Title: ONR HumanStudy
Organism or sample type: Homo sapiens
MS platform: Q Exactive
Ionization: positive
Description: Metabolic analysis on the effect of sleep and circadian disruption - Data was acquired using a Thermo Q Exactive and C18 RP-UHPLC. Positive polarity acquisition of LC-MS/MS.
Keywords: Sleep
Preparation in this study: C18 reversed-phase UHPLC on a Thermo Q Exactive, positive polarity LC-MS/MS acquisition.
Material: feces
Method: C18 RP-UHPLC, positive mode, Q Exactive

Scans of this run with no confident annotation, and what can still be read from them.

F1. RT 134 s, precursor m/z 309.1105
(211.0752,1000) C14H11O2+, (225.0908,291) C15H13O2+, (263.1059,220) C18H15O2+, (291.1004,173) C19H15O3+, (212.0785,172), (181.0495,83) C9H9O4+, (273.0901,66) C19H13O2+, (249.0900,65) C17H13O2+, (226.0940,62), (245.0955,61) C18H13O+
Result: Ion C19H17O4+, likely [M+H]+ of C19H16O4; structure open. Estimated probability 0.85.
Ranked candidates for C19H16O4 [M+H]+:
  O=C1C=Cc2ccc(O)c(c2)-c2cc(ccc2O)CCC(=O)C1 (in silico) (13%)
  O=C1C=CC(=O)Cc2ccc(O)c(c2)-c2cc(ccc2O)CC1 (in silico) (4%)
  something else (83%)

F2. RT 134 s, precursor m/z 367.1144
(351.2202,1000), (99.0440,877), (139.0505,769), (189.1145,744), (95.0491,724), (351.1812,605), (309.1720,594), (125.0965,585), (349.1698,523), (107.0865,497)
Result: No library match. Formula: undetermined. Small ions: 107.0865 C8H11+.

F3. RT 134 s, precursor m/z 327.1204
(211.0752,1000) C14H11O2+, (225.0908,603) C15H13O2+, (311.0900,192) C18H15O5+, (309.1160,170), (212.0785,169), (121.0648,153) C8H9O+, (226.0943,119), (263.1058,110) C18H15O2+, (291.1002,95) C19H15O3+, (241.0855,94) C15H13O3+
Result: Ion C19H19O5+, likely [M+H]+ of C19H18O5; structure open. Estimated probability 0.86.
Ranked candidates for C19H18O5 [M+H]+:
  O=C1CCc2ccc(O)c(c2)-c2cc(ccc2O)CCC(=O)C1O (11%)
  something else (89%)

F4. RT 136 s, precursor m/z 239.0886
(239.0885,1000) C10H16NaO5+ (precursor), (99.0439,383) C5H7O2+, (95.0490,276) C6H7O+, (140.0470,223), (216.9149,198), (136.9045,169), (155.0701,156) C8H11O3+, (107.0854,137) C8H11+, (123.0804,125), (125.0975,125)
Result: Ion formula probably C10H16NaO5+. Estimated probability 0.51.

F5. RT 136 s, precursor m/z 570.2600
(219.1013,1000) C13H15O3+, (181.0494,287) C9H9O4+, (220.1047,161), (189.0909,83) C12H13O2+, (201.0909,26), (179.0701,24), (151.0389,22), (199.0600,21)
Result: [M+NH4]+ of C27H36O12; a weak lead is 5'-Methoxyisolariciresinol 3alpha-O-beta-glucopyranoside, COc1cc2c(cc1O)C(c1cc(OC)c(O)c(OC)c1)C(COC1OC(CO)C(O)C(O)C1O)C(CO)C2 or something close to it. Class: Lignan glycosides. Estimated probability 0.53.
Ranked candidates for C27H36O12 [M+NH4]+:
  5'-Methoxyisolariciresinol 3alpha-O-beta-glucopyranoside, COc1cc2c(cc1O)C(c1cc(OC)c(O)c(OC)c1)C(COC1OC(CO)C(O)C(O)C1O)C(CO)C2 (17%)
  Lyoniside, COc1cc(C2c3c(cc(OC)c(O)c3OC)CC(CO)C2COC2OCC(O)C(O)C2O)cc(OC)c1O (13%)
  something else (70%)

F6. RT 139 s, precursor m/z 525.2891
(525.2885,1000) C22H46NaO12+ (precursor), (181.0494,623) C9H9O4+, (185.0810,91) C9H13O4+, (153.0544,43) C8H9O3+, (199.0602,36) C9H11O5+, (325.0899,36), (155.0700,35) C8H11O3+, (219.1019,34) C13H15O3+, (124.0391,30), (151.0388,28) C8H7O3+
Result: Likely undecaethylene glycol, OCCOCCOCCOCCOCCOCCOCCOCCOCCOCCOCCO (C22H46O12, [M+Na]+). This ion alone may not settle the call. Estimated probability 0.90.

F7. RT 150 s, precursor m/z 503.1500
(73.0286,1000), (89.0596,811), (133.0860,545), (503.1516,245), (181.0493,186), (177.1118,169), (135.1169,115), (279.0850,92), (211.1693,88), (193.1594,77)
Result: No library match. Formula: undetermined. Small ions: 135.1169 C10H15+, 89.0596 C4H9O2+, 73.0286 C3H5O2+. Possible markers: 89.0596 (polyethylene glycol unit).

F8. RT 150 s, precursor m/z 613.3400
(181.0494,1000) C9H9O4+, (613.3395,940) C26H54NaO14+ (precursor), (167.0701,924) C9H11O3+, (417.1535,356), (233.0802,322), (151.0388,192) C8H7O3+, (235.0958,170), (285.1307,169), (351.1833,155), (369.2245,121)
Result: Likely HO-PEG13-OH, OCCOCCOCCOCCOCCOCCOCCOCCOCCOCCOCCOCCOCCO (C26H54O14, [M+Na]+). This ion alone may not settle the call. Estimated probability 0.74.

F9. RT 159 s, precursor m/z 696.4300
(89.0596,1000) C4H9O2+, (133.0859,566) C6H13O3+, (87.0440,172) C4H7O2+, (177.1120,129) C8H17O4+, (209.0807,56) C11H13O4+, (181.0496,56) C9H9O4+, (447.3471,49), (90.0639,46), (131.0702,46) C6H11O3+, (134.0895,42)
Result: Likely HO-PEG15-OH, OCCOCCOCCOCCOCCOCCOCCOCCOCCOCCOCCOCCOCCOCCOCCO (C30H62O16, [M+NH4]+). Estimated probability 0.88.
Ranked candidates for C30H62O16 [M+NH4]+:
  HO-PEG15-OH, OCCOCCOCCOCCOCCOCCOCCOCCOCCOCCOCCOCCOCCOCCOCCO (88%)
  something else (12%)

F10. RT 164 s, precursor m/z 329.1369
(211.0752,1000) C14H11O2+, (253.0852,188) C16H13O3+, (212.0785,185), (225.0907,91) C15H13O2+, (311.1262,86) C19H19O4+, (251.1059,56) C17H15O2+, (269.1162,54) C17H17O3+, (254.0885,42), (275.1056,40), (183.0804,28)
Result: [M+H]+ of C19H20O5; a weak lead is O=C1CCc2ccc(O)c(c2)-c2cc(ccc2O)CC(O)C(O)C1 or something close to it. Estimated probability 0.51.
Ranked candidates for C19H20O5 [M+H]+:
  O=C1CCc2ccc(O)c(c2)-c2cc(ccc2O)CC(O)C(O)C1 (34%)
  Casuarinondiol, O=C1CCC(O)Cc2ccc(O)c(c2)-c2cc(ccc2O)CC1O (5%)
  something else (61%)

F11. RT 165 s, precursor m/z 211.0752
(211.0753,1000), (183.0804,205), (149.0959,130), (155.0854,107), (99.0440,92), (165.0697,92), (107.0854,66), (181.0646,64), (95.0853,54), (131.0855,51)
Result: The ion is C14H11O2+. Possibly formed in the source.

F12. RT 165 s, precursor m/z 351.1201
(99.0439,1000) C5H7O2+, (333.1717,689), (109.0647,557) C7H9O+, (293.1768,545), (123.0805,510), (107.0855,480) C8H11+, (183.1017,467) C10H15O3+, (223.1306,459), (135.0803,448) C9H11O+, (333.2104,437)
Result: Ion formula probably C19H20NaO5+. This ion alone may not settle the call. Estimated probability 0.89.

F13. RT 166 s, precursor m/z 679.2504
(351.1197,1000), (352.1231,209), (181.0495,177) C9H9O4+, (351.1805,67), (177.0548,53) C10H9O3+, (351.0795,49), (151.0406,39), (167.0724,26), (335.1852,24), (182.0538,23)
Result: Ion C38H40NaO10+, likely [2M+Na]+ of C19H20O5; structure open. This ion alone may not settle the call. Estimated probability 0.88.

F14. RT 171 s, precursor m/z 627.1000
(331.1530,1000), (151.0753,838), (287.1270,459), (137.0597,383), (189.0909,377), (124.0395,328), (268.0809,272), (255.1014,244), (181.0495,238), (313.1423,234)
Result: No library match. Formula: undetermined.

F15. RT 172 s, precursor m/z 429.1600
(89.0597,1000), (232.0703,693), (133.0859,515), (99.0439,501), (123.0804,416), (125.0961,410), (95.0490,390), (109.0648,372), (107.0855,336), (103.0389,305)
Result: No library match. Formula: undetermined. Small ions: 107.0855 C8H11+, 103.0389 C4H7O3+, 89.0597 C4H9O2+. Possible markers: 89.0597 (polyethylene glycol unit).

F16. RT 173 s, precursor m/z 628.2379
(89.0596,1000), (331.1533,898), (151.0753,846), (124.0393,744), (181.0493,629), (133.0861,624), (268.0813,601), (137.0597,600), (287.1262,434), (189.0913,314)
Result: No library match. Ranked ion formulas (unconfirmed): C32H38NO12+ (score 0.27, explains 93%). Small ions: 89.0596 C4H9O2+. Possible markers: 89.0596 (polyethylene glycol unit).

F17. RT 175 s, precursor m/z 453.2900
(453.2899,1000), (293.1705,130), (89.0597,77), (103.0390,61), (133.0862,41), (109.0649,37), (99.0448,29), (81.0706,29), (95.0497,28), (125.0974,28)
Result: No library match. Formula: undetermined. Small ions: 103.0390 C4H7O3+, 99.0448 C5H7O2+, 89.0597 C4H9O2+, 81.0706 C6H9+. Possible markers: 89.0597 (polyethylene glycol unit).

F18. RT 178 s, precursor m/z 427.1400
(427.1368,1000) C21H24NaO8+ (precursor), (127.0389,881) C6H7O3+, (103.0389,720) C4H7O3+, (85.0284,561) C4H5O2+, (145.0495,496) C6H9O4+, (163.0600,358) C6H11O5+, (99.0440,333) C5H7O2+, (230.0550,261), (109.0660,216) C7H9O+, (125.0960,213)
Result: Ion C21H24NaO8+, likely [M+Na]+ of C21H24O8; structure open. This scan alone may not settle the call. Estimated probability 0.82.
Ranked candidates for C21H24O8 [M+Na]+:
  COC(=O)C=Cc1ccc(OC(CO)C(O)c2ccc(O)c(OC)c2)c(OC)c1 (6%)
  armaosigenin, COc1cc(C(O)C(CO)Oc2c(OC)cc(C=CC=O)cc2OC)ccc1O (4%)
  something else (90%)

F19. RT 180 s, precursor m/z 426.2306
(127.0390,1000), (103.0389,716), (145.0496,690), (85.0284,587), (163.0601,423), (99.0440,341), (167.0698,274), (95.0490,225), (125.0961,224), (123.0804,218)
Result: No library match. Ranked ion formulas (unconfirmed): C22H36NO5S+ (score 0.57, explains 100%). If C22H36NO5S+: fragment formulas: 167.0698 C9H11O3+, 163.0601 C6H11O5+, 145.0496 C6H9O4+, 127.0390 C6H7O3+, 103.0389 C4H7O3+, 99.0440 C5H7O2+, 95.0490 C6H7O+, 85.0284 C4H5O2+.

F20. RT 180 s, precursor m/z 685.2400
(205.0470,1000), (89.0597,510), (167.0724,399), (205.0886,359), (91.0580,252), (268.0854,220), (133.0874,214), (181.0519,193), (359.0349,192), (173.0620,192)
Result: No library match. Formula: undetermined. Small ions: 89.0597 C4H9O2+. Possible markers: 89.0597 (polyethylene glycol unit).

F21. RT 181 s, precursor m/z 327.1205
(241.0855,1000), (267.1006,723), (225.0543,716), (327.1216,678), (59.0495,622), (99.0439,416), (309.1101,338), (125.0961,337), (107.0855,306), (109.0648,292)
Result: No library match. Ranked ion formulas (unconfirmed): C19H19O5+ (score 0.71, explains 93%); C17H20NaO5+ (score 0.12, explains 93%); C11H23N2O7S+ (score 0.10, explains 96%). If C19H19O5+: fragment formulas: 309.1101 C19H17O4+, 267.1006 C17H15O3+, 241.0855 C15H13O3+, 225.0543 C14H9O3+, 109.0648 C7H9O+, 107.0855 C8H11+, 99.0439 C5H7O2+, 59.0495 C3H7O+. Neutral losses: H2O to 309.1101, C2H4O2 to 267.1006.

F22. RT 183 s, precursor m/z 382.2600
(382.2596,1000) C21H36NO5+ (precursor), (290.2105,331) C18H28NO2+, (99.0439,247) C5H7O2+, (267.1197,231), (135.0805,90) C9H11O+, (123.0433,84) C7H7O2+, (183.1016,83) C10H15O3+, (109.0660,82) C7H9O+, (325.1623,73), (165.0907,72) C10H13O2+
Result: Ion formula probably C21H36NO5+. Estimated probability 0.73.

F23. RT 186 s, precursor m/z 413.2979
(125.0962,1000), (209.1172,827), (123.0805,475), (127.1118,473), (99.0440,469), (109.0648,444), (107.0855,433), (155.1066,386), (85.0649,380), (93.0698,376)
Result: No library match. Ranked ion formulas (unconfirmed): C22H41N2O5+ (score 0.08, explains 100%). Small ions: 107.0855 C8H11+, 93.0698 C7H9+.

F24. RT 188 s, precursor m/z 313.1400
(225.0908,1000) C15H13O2+, (135.0441,303) C8H7O2+, (251.1061,229), (159.0803,204) C11H11O+, (237.0907,188), (226.0943,182), (173.0960,152) C12H13O+, (107.0490,128) C7H7O+, (97.0647,119) C6H9O+, (99.0440,118) C5H7O2+
Result: Ion formula probably C17H22NaO4+. Estimated probability 0.57.

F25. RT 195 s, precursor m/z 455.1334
(230.0547,1000), (455.1321,555) C22H24NaO9+ (precursor), (99.0439,250) C5H7O2+, (231.0611,242) C11H12NaO4+, (368.0662,218), (165.0908,207) C10H13O2+, (367.0637,206), (89.0606,184) C4H9O2+, (95.0490,183) C6H7O+, (109.0648,183) C7H9O+
Result: Ion C22H24NaO9+, likely [M+Na]+ of C22H24O9; structure open. Estimated probability 0.74.

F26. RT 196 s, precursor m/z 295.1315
(277.1215,1000) C19H17O2+, (211.0753,903) C14H11O2+, (237.0906,503) C16H13O2+, (253.0849,288) C16H13O3+, (278.1248,270), (212.0786,158), (259.1110,140) C19H15O+, (249.0900,136) C17H13O2+, (295.1289,122), (199.0755,103) C13H11O2+
Result: Ion C19H19O3+, likely [M+H]+ of C19H18O3; structure open. Estimated probability 0.89.
Ranked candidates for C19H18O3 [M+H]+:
  O=C1C=CCCc2ccc(O)c(c2)-c2cc(ccc2O)CC1 (7%)
  O=C1C=CCCCc2ccc(O)c(c2)-c2cc(ccc2O)C1 (7%)
  O=C1C=CCc2ccc(O)c(c2)-c2cc(ccc2O)CCC1 (4%)
  something else (82%)

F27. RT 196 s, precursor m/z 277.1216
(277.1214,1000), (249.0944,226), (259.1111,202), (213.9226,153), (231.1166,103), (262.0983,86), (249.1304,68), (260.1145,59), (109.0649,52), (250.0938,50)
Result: The ion is C19H17O2+. This scan alone may not settle the call.

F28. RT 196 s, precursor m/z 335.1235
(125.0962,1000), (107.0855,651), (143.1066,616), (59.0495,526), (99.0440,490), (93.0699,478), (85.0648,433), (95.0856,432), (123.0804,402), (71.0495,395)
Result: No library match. Ranked ion formulas (unconfirmed): C16H19N2O6+ (score 0.38, explains 96%); C14H24O7P+ (score 0.09, explains 96%). Small ions: 107.0855 C8H11+, 95.0856 C7H11+, 93.0699 C7H9+, 59.0495 C3H7O+.

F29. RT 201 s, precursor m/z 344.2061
(183.1016,1000) C10H15O3+, (311.2201,883), (211.1691,701) C13H23O2+, (209.1535,649) C13H21O2+, (327.1790,620) C17H27O6+, (127.1117,604) C8H15O+, (125.0961,537), (59.0495,528) C3H7O+, (123.0803,528), (155.1065,508) C9H15O2+
Result: Ion formula probably C17H30NO6+. Estimated probability 0.76.

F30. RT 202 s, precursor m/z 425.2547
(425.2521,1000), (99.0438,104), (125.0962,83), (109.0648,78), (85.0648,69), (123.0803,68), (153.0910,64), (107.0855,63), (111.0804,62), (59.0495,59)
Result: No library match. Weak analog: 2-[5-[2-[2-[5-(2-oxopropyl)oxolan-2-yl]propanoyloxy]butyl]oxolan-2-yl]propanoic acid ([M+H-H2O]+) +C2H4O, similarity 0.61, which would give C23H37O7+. Ranked ion formulas (unconfirmed): C20H41O7S+ (score 0.29, explains 100%); C23H37O7+ (score 0.19, explains 96%). Small ions: 107.0855 C8H11+, 59.0495 C3H7O+.

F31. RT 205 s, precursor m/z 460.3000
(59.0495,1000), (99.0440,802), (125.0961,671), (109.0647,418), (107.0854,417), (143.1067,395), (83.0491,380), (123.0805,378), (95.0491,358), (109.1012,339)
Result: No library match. Formula: undetermined. Small ions: 109.1012 C8H13+, 107.0854 C8H11+, 59.0495 C3H7O+.

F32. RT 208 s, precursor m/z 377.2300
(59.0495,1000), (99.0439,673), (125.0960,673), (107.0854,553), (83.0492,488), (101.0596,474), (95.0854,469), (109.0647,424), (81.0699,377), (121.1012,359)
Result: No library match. Formula: undetermined. Small ions: 121.1012 C9H13+, 107.0854 C8H11+, 95.0854 C7H11+, 81.0699 C6H9+, 59.0495 C3H7O+.

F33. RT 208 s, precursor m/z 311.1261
(211.0753,1000) C14H11O2+, (125.0961,230), (212.0787,191), (225.0908,106) C15H13O2+, (107.0854,105) C8H11+, (123.0804,80), (69.0337,70) C4H5O+, (127.1117,65), (99.0439,59) C5H7O2+, (251.1059,55) C17H15O2+
Result: Ion formula probably C19H19O4+. This ion alone may not settle the call. Estimated probability 0.57.

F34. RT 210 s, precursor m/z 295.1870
(209.1171,1000) C12H17O3+, (125.0597,379) C7H9O2+, (95.0854,294) C7H11+, (137.0597,242) C8H9O2+, (121.1011,242) C9H13+, (109.0647,234) C7H9O+, (107.0855,229) C8H11+, (127.1117,215) C8H15O+, (93.0698,203) C7H9+, (133.0649,195) C9H9O+
Result: Ion formula probably C17H27O4+. Estimated probability 0.59.
